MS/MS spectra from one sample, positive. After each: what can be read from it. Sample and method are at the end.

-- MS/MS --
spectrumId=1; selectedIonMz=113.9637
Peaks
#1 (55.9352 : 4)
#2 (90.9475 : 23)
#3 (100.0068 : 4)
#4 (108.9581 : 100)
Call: Likely inorganic or metal-containing ion. RT 6.7 min.

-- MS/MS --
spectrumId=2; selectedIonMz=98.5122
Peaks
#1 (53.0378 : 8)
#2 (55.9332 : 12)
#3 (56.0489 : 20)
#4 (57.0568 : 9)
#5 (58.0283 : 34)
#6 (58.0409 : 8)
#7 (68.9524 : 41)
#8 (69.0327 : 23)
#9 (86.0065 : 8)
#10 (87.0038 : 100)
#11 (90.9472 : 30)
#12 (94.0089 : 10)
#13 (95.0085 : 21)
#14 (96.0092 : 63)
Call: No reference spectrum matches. No formula scored well. RT 6.8 min.

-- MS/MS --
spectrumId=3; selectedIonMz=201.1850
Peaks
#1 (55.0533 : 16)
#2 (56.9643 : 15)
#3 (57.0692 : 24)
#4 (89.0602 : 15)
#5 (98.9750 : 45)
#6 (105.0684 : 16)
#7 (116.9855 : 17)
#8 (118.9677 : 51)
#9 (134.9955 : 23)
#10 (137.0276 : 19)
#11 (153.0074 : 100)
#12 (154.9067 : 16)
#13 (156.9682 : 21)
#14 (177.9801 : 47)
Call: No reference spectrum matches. No formula scored well. Fragments with one fitting formula: 89.0602 C4H9O2+. RT 6.8 min.

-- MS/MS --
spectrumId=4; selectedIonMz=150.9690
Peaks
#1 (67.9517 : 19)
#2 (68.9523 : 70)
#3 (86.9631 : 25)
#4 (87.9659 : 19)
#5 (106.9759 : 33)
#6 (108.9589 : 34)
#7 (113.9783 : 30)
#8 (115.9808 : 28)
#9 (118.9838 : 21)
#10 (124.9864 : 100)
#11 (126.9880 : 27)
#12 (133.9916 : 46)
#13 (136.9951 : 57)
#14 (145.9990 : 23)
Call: Likely inorganic or metal-containing ion. RT 6.8 min.

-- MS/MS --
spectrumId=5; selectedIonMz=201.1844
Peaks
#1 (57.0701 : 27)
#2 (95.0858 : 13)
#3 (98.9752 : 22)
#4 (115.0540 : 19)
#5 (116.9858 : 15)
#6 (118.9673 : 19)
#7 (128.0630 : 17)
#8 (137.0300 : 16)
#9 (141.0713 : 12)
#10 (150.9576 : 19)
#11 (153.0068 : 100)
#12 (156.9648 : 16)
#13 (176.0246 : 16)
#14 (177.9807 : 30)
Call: Tentative composition C12H25O2+. Much of the strong signal is not assigned to this ion. RT 6.8 min.

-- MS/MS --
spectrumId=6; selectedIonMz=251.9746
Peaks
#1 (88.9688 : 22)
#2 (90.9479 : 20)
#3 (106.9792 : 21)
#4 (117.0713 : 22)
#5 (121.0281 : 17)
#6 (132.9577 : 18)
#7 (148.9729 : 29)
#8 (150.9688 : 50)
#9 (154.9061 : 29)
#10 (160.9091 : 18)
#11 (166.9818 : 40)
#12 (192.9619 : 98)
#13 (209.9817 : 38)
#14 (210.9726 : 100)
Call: Likely inorganic or metal-containing ion. RT 6.8 min.

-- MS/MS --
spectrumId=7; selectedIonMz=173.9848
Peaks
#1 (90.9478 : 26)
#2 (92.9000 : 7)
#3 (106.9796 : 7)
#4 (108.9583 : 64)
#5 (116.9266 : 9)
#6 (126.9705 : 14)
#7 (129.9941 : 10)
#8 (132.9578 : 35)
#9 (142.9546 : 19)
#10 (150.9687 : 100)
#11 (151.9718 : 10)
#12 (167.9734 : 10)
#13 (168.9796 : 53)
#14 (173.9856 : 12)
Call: Likely inorganic or metal-containing ion. RT 6.8 min.

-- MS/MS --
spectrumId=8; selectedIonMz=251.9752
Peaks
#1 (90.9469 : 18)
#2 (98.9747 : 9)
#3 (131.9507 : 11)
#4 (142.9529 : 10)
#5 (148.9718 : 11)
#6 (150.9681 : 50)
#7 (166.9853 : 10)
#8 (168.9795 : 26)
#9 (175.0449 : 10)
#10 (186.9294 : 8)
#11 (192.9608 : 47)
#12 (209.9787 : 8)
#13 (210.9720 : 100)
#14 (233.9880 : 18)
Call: Likely inorganic or metal-containing ion. RT 6.8 min.

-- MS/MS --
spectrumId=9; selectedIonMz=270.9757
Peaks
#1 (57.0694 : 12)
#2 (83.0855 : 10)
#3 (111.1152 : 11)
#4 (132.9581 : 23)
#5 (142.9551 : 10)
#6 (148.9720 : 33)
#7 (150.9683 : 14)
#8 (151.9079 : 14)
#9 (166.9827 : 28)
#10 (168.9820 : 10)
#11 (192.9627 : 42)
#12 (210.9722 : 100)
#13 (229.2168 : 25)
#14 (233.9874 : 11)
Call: Likely inorganic or metal-containing ion. RT 6.8 min.

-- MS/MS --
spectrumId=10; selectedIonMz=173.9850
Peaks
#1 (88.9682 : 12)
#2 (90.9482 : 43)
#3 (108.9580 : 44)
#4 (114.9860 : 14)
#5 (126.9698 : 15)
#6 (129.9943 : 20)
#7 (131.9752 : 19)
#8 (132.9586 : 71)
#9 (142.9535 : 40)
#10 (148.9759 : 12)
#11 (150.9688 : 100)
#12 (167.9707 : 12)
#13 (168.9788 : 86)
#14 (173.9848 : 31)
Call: Likely inorganic or metal-containing ion. RT 6.8 min.

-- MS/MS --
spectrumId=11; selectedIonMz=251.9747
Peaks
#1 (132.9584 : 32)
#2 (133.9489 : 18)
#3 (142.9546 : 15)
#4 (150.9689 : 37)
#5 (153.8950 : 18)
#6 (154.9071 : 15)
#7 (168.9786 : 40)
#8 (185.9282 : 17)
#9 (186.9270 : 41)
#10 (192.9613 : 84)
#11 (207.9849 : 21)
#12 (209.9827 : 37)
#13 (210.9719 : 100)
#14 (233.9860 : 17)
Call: Tentative composition C7H3NNaO8+. Much of the strong signal is not assigned to this ion. RT 6.8 min.

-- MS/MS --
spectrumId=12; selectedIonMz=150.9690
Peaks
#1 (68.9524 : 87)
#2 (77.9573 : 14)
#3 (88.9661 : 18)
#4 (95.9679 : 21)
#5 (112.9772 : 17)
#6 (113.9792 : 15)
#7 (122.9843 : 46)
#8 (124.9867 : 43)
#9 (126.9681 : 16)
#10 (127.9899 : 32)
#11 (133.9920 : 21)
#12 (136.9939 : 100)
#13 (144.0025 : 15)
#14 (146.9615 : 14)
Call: Likely inorganic or metal-containing ion. RT 6.8 min.

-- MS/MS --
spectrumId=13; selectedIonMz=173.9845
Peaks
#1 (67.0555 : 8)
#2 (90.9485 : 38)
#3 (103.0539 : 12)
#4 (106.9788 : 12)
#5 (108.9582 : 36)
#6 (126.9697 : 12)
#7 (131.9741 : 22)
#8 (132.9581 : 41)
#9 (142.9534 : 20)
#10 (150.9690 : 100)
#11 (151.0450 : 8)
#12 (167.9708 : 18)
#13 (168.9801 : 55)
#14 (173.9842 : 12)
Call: Likely inorganic or metal-containing ion. RT 6.8 min.

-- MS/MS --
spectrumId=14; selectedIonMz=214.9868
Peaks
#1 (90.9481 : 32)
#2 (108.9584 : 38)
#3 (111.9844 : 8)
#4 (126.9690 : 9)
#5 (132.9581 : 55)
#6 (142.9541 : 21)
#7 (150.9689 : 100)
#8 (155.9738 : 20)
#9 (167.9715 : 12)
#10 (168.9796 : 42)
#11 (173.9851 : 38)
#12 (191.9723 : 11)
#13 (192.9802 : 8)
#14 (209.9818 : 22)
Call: Likely inorganic or metal-containing ion. RT 6.8 min.

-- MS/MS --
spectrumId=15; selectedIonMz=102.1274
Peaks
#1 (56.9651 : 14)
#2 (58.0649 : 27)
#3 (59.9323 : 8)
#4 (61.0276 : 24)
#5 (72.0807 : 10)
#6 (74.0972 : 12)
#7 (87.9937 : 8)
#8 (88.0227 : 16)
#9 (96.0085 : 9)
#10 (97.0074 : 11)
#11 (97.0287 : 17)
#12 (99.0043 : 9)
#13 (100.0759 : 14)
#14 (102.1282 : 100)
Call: Tentative composition C6H16N+. RT 6.8 min.

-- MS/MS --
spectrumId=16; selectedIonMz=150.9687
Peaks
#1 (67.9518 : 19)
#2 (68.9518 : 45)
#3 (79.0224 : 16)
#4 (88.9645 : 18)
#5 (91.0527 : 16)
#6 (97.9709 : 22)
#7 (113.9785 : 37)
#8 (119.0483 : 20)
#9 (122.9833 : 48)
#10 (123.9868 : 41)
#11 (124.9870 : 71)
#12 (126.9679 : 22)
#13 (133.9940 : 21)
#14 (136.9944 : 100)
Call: Likely inorganic or metal-containing ion. RT 6.8 min.

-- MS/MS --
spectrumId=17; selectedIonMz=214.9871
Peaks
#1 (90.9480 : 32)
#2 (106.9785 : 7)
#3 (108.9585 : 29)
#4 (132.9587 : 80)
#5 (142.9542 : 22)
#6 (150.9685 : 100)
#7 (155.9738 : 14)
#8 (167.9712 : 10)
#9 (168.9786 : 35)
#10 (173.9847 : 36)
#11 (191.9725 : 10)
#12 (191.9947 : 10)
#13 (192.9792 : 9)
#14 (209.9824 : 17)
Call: Likely inorganic or metal-containing ion. RT 6.9 min.

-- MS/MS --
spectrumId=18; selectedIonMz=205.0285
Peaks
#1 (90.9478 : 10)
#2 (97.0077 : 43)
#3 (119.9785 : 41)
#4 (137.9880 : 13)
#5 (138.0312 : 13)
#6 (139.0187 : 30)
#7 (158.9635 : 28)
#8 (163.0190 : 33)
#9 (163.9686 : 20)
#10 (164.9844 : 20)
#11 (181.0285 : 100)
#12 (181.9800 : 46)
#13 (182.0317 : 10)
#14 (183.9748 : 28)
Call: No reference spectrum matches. No formula scored well. Neutral losses: C2H2O to 163.0190. RT 6.9 min.

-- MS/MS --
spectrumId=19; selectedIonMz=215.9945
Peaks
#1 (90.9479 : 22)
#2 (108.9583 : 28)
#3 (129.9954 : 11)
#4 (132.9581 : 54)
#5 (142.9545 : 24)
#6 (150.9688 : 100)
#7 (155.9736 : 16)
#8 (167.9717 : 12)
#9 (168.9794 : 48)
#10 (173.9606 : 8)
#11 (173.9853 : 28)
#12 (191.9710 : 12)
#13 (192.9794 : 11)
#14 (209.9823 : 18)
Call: Likely inorganic or metal-containing ion. RT 6.9 min.

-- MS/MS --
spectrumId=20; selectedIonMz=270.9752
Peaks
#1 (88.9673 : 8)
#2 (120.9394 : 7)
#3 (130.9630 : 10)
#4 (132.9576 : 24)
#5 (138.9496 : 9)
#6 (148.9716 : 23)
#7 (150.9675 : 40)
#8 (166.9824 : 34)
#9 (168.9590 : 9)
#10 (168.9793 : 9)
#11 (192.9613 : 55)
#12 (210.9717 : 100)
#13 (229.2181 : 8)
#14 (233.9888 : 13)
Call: Likely inorganic or metal-containing ion. RT 6.9 min.

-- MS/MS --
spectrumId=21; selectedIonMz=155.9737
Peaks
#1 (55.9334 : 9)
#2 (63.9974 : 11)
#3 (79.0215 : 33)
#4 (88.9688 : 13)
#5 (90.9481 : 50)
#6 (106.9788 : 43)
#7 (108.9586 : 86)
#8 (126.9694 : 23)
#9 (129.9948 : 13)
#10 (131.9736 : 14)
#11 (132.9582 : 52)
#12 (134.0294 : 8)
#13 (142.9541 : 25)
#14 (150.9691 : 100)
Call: Likely inorganic or metal-containing ion. RT 6.9 min.

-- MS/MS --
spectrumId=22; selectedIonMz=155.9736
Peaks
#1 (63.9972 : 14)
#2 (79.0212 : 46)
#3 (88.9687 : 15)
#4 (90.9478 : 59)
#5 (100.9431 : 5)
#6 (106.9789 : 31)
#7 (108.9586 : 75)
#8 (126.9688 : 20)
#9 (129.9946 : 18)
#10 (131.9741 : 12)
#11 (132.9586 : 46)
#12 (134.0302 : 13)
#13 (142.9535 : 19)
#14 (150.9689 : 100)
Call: Likely inorganic or metal-containing ion. RT 6.9 min.

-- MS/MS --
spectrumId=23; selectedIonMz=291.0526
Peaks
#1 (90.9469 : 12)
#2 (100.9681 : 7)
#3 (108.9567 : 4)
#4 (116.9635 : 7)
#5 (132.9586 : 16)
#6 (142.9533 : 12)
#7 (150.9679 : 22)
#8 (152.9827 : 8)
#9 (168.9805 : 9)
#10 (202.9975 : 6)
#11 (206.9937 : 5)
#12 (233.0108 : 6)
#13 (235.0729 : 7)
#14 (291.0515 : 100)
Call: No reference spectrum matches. No formula scored well. RT 6.9 min.

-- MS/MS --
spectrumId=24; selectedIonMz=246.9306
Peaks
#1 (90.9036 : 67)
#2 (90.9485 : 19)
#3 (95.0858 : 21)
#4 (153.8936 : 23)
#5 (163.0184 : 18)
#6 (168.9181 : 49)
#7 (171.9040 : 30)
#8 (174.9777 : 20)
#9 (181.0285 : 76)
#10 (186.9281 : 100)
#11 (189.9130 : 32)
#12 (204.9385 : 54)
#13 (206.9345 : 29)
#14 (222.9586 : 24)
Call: Likely inorganic or metal-containing ion. RT 6.9 min.

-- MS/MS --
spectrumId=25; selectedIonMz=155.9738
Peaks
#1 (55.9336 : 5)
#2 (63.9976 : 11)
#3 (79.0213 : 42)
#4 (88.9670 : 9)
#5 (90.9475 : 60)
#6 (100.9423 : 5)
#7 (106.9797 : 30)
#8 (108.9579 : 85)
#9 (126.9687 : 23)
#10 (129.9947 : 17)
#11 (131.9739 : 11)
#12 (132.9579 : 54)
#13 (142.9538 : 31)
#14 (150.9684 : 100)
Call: Likely inorganic or metal-containing ion. RT 6.9 min.

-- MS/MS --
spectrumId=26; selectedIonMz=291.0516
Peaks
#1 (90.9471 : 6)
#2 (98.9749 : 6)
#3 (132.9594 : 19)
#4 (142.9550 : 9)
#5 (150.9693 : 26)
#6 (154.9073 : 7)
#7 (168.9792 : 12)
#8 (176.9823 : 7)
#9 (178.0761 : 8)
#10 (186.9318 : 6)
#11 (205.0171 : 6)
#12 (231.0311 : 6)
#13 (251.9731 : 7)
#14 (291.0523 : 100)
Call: Likely inorganic or metal-containing ion. RT 6.9 min.

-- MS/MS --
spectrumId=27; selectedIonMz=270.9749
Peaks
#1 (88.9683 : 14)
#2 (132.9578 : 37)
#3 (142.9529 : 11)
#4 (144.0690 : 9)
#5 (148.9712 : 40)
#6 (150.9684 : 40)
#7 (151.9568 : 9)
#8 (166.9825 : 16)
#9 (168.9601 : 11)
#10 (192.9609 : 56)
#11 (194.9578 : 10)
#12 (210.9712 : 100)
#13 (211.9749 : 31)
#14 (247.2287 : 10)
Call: Likely inorganic or metal-containing ion. RT 7.0 min.

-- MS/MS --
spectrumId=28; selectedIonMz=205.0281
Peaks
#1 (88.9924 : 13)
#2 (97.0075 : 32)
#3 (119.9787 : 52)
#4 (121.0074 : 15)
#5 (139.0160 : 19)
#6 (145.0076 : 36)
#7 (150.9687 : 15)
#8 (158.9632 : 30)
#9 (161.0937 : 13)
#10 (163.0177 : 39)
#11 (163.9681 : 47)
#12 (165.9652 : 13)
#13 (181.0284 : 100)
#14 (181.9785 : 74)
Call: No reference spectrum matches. No formula scored well. Neutral losses: C2H2O to 163.0177, C2H4O2 to 145.0076. RT 7.0 min.

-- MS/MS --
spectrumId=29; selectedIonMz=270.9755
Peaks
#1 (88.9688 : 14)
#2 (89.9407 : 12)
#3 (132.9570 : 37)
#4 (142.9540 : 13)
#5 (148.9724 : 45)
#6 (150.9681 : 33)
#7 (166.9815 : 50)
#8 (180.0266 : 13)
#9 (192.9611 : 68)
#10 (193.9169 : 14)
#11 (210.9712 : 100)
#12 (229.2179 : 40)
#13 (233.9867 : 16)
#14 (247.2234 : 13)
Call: Likely inorganic or metal-containing ion. RT 7.0 min.

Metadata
Source: Stereospermum acuminatissimum
Study design: Dereplication of iridoid-type compounds in an extract of Stereospermum acuminatissimum using GNPS molecular networking.
Data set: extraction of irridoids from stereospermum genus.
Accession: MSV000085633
